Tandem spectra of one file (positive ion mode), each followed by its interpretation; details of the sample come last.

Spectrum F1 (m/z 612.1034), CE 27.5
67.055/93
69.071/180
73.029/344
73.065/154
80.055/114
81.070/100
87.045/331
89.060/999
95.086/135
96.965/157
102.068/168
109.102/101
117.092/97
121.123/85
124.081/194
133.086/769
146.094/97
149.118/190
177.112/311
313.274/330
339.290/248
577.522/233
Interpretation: Low-mass fragments fit 133.086 C6H13O3+, 117.092 C6H13O2+, 109.102 C8H13+, 95.086 C7H11+, 89.060 C4H9O2+, 87.045 C4H7O2+, 81.070 C6H9+, 73.065 C4H9O+, 73.029 C3H5O2+, 69.071 C5H9+, 67.055 C5H7+. Often a marker: 133.086 (polyethylene glycol unit), 89.060 (polyethylene glycol unit); isomers are possible. The spectrum may be mixed. RT = 45 s

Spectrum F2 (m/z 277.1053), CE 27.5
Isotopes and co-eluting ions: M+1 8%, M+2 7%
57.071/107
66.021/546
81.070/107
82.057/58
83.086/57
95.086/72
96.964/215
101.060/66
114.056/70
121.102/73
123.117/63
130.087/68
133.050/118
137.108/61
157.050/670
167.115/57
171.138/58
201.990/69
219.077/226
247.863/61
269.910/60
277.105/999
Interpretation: Ion formula C10H22KO6+; adduct and structure open. Another ion of the same compound would help confirm this. RT = 50 s

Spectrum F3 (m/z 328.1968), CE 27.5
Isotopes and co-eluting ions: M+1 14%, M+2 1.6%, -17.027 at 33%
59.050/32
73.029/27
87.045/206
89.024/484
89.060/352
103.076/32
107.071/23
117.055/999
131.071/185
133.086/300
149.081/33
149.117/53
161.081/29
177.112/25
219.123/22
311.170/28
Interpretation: Tentatively COC(=O)COCCOCCOCCOCCOCCO (C13H26O8, [M+NH4]+). RT = 52 s.
Peak assignments: 133.086 C6H13O3+ | 131.071 C6H11O3+ | 117.055 C5H9O3+ | 89.060 C4H9O2+ | 89.024 C3H5O3+ | 87.045 C4H7O2+
Candidates for C13H26O8 [M+NH4]+, with the chance of each: 0.70 COC(=O)COCCOCCOCCOCCOCCO | 0.30 something else

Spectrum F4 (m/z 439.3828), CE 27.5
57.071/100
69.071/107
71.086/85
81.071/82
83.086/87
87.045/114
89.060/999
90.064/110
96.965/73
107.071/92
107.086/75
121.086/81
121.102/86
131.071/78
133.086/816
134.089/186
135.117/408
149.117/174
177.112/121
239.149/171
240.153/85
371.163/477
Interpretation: Likely formula C23H48O6 ([M+NH4]+, ion C23H52NO6+). Likely class: Organooxygen compounds. The selected precursor is its M+1 isotope peak. The spectrum may be mixed. RT = 205 s

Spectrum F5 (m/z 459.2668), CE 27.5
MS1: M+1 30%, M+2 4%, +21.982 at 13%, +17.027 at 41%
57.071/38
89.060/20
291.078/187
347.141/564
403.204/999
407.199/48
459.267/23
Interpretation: Ion formula probably C27H40O4P+. RT = 268 s.
Peak assignments: 459.267 precursor | 403.204 C23H32O4P+ loss of C4H8 | 291.078 C15H16O4P+

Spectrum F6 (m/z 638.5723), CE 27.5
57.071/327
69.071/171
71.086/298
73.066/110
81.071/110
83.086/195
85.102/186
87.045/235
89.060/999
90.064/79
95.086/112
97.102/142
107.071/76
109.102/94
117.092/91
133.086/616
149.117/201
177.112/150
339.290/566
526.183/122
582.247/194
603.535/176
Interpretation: Likely formula C39H72O5 ([M+NH4]+, ion C39H76NO5+). Likely class: Glycerolipids. The spectrum may be mixed. RT = 298 s.
Peak assignments: 603.535 C39H71O4+ loss of H2O + NH3 | 117.092 C6H13O2+ | 109.102 C8H13+ | 107.071 C4H11O3+ | 97.102 C7H13+ | 95.086 C7H11+ | 87.045 C4H7O2+ | 85.102 C6H13+ | 83.086 C6H11+ | 81.071 C6H9+ | 73.066 C4H9O+ | 71.086 C5H11+ | 69.071 C5H9+ | 57.071 C4H9+

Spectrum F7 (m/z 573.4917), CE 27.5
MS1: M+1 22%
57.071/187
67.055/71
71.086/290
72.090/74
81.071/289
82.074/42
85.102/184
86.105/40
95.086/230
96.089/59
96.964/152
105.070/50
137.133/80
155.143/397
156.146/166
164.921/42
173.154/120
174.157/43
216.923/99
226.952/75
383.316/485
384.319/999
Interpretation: Ion formula C33H66NO6+; adduct and structure open. The selected precursor is its M+1 isotope peak. RT = 634 s

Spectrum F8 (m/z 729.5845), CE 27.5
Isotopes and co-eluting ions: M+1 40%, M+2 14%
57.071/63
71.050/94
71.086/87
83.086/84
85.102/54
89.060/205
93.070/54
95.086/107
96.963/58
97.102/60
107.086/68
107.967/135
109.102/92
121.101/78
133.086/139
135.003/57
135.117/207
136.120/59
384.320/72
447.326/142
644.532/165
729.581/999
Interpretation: Low-mass fragments fit 133.086 C6H13O3+, 109.102 C8H13+, 107.086 C8H11+, 97.102 C7H13+, 95.086 C7H11+, 93.070 C7H9+, 89.060 C4H9O2+, 85.102 C6H13+, 83.086 C6H11+, 71.086 C5H11+, 71.050 C4H7O+. Often a marker: 133.086 (polyethylene glycol unit), 89.060 (polyethylene glycol unit); isomers are possible. RT = 806 s

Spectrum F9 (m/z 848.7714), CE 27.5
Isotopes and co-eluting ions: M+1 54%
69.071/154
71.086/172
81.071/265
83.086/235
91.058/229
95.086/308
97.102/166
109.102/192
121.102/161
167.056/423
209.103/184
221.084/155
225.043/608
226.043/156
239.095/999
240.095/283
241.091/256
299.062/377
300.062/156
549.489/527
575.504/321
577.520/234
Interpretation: Ion formula C53H102NO6+; adduct and structure open. Likely class: Glycerolipids. RT = 944 s.
Peak assignments: 577.520 C37H69O4+ | 575.504 C37H67O4+ | 549.489 C35H65O4+ | 209.103 C8H17O6+ | 167.056 C5H11O6+ | 109.102 C8H13+ | 97.102 C7H13+ | 95.086 C7H11+ | 83.086 C6H11+ | 81.071 C6H9+ | 71.086 C5H11+ | 69.071 C5H9+

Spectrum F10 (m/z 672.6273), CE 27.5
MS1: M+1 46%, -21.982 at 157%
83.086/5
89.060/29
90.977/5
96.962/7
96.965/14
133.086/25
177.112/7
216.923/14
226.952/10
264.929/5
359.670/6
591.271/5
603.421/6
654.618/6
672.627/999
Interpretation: Ion formula C42H83NNaO3+; adduct and structure open. Another ion of the same compound would help confirm this. RT = 1015 s

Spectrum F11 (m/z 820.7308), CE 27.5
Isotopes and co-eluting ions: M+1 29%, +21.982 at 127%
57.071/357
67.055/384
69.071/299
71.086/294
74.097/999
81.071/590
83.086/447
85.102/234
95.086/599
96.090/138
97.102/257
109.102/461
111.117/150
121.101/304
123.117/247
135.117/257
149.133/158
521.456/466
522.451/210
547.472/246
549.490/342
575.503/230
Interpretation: Low-mass fragments fit 111.117 C8H15+, 109.102 C8H13+, 97.102 C7H13+, 95.086 C7H11+, 85.102 C6H13+, 83.086 C6H11+, 81.071 C6H9+, 74.097 C4H12N+, 71.086 C5H11+, 69.071 C5H9+, 67.055 C5H7+. RT = 1042 s

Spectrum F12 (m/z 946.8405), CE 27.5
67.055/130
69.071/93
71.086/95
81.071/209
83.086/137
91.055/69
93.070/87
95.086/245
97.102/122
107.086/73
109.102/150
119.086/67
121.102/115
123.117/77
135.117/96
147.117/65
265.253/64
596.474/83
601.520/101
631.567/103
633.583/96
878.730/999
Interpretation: Low-mass fragments fit 147.117 C11H15+, 119.086 C9H11+, 109.102 C8H13+, 107.086 C8H11+, 97.102 C7H13+, 95.086 C7H11+, 93.070 C7H9+, 91.055 C7H7+, 83.086 C6H11+, 81.071 C6H9+, 71.086 C5H11+, 69.071 C5H9+, 67.055 C5H7+. RT = 1168 s

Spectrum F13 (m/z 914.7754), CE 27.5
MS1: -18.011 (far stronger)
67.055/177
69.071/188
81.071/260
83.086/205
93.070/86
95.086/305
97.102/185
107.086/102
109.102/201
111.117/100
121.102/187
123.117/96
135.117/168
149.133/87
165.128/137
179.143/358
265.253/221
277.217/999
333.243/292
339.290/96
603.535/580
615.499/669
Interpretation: Low-mass fragments fit 111.117 C8H15+, 109.102 C8H13+, 107.086 C8H11+, 97.102 C7H13+, 95.086 C7H11+, 93.070 C7H9+, 83.086 C6H11+, 81.071 C6H9+, 69.071 C5H9+, 67.055 C5H7+. RT = 1178 s

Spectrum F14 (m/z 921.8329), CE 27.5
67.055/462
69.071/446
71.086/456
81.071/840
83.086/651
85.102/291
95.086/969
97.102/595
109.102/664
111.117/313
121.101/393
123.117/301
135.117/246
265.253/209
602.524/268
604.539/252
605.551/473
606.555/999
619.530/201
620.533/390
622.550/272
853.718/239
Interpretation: Ion formula probably C57H110NO7+. The selected precursor is its M+1 isotope peak. RT = 1184 s

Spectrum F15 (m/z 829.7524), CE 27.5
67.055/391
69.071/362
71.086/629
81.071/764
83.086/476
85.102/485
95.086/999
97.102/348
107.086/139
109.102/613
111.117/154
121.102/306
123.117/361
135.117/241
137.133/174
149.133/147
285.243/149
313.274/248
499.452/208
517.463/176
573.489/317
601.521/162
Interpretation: Low-mass fragments fit 137.133 C10H17+, 111.117 C8H15+, 109.102 C8H13+, 107.086 C8H11+, 97.102 C7H13+, 95.086 C7H11+, 85.102 C6H13+, 83.086 C6H11+, 81.071 C6H9+, 71.086 C5H11+, 69.071 C5H9+, 67.055 C5H7+. RT = 1186 s

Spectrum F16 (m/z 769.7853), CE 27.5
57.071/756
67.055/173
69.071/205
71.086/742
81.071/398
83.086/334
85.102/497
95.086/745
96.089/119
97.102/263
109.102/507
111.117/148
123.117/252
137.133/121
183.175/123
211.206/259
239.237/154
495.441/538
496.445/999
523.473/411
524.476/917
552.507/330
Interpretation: Low-mass fragments fit 137.133 C10H17+, 111.117 C8H15+, 109.102 C8H13+, 97.102 C7H13+, 95.086 C7H11+, 85.102 C6H13+, 83.086 C6H11+, 81.071 C6H9+, 71.086 C5H11+, 69.071 C5H9+, 67.055 C5H7+, 57.071 C4H9+. The spectrum may be mixed. RT = 1188 s

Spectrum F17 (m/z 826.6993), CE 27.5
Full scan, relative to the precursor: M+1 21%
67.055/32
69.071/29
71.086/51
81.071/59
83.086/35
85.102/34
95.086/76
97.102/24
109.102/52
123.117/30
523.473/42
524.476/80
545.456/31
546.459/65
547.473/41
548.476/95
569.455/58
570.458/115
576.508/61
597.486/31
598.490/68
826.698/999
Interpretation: Ion formula C51H94NaO6+; adduct and structure open. The selected precursor is its M+1 isotope peak. RT = 1199 s

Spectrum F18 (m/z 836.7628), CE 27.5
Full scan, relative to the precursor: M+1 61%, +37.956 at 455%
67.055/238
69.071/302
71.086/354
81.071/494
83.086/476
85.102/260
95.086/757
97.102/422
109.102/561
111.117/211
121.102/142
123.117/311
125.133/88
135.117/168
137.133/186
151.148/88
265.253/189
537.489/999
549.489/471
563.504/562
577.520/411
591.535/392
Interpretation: Ion formula probably C52H100NO6+. RT = 1243 s

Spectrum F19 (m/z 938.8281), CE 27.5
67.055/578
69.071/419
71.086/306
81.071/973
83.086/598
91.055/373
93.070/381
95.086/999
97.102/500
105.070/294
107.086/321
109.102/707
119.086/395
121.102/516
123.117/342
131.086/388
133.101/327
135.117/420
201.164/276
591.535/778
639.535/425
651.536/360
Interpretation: Low-mass fragments fit 133.101 C10H13+, 131.086 C10H11+, 119.086 C9H11+, 109.102 C8H13+, 107.086 C8H11+, 105.070 C8H9+, 97.102 C7H13+, 95.086 C7H11+, 93.070 C7H9+, 91.055 C7H7+, 83.086 C6H11+, 81.071 C6H9+, 71.086 C5H11+, 69.071 C5H9+, 67.055 C5H7+. Often a marker: 91.055 (benzyl or tropylium); isomers are possible. RT = 1246 s

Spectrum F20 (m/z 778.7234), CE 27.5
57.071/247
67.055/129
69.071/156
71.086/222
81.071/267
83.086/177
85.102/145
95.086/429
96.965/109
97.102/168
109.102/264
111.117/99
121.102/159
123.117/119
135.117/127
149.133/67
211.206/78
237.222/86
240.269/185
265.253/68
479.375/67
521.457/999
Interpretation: Low-mass fragments fit 111.117 C8H15+, 109.102 C8H13+, 97.102 C7H13+, 95.086 C7H11+, 85.102 C6H13+, 83.086 C6H11+, 81.071 C6H9+, 71.086 C5H11+, 69.071 C5H9+, 67.055 C5H7+, 57.071 C4H9+. RT = 1247 s

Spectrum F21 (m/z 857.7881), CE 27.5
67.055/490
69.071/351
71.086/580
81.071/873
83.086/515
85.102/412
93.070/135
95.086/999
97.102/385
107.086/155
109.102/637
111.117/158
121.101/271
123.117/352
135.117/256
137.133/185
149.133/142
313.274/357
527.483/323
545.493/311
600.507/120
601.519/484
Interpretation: Low-mass fragments fit 137.133 C10H17+, 111.117 C8H15+, 109.102 C8H13+, 107.086 C8H11+, 97.102 C7H13+, 95.086 C7H11+, 93.070 C7H9+, 85.102 C6H13+, 83.086 C6H11+, 81.071 C6H9+, 71.086 C5H11+, 69.071 C5H9+, 67.055 C5H7+. The spectrum may be mixed. RT = 1247 s

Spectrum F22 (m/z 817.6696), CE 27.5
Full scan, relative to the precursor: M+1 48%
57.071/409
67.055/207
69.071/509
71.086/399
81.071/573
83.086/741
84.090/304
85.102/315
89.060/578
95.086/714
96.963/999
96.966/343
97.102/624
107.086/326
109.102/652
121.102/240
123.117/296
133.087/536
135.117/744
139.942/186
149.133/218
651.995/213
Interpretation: Ion formula C49H94KO6+; adduct and structure open. Another ion of the same compound would help confirm this. RT = 1257 s.
Peak assignments: 109.102 C8H13+ | 107.086 C8H11+ | 97.102 C7H13+ | 95.086 C7H11+ | 85.102 C6H13+ | 83.086 C6H11+ | 81.071 C6H9+ | 71.086 C5H11+ | 69.071 C5H9+ | 67.055 C5H7+ | 57.071 C4H9+

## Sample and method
Sample origin: Homo sapiens
Instrument: Thermo Q Exactive Orbitrap
Study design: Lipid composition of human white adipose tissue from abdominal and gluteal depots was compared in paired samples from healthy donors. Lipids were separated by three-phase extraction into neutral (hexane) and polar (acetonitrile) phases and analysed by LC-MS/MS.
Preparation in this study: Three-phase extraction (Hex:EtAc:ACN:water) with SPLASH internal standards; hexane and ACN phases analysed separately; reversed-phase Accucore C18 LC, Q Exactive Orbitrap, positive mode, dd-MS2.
Sample metadata: extract: hexane phase (neutral lipids); material: adipose tissue; clinical group: healthy; extraction phase: HEX
Data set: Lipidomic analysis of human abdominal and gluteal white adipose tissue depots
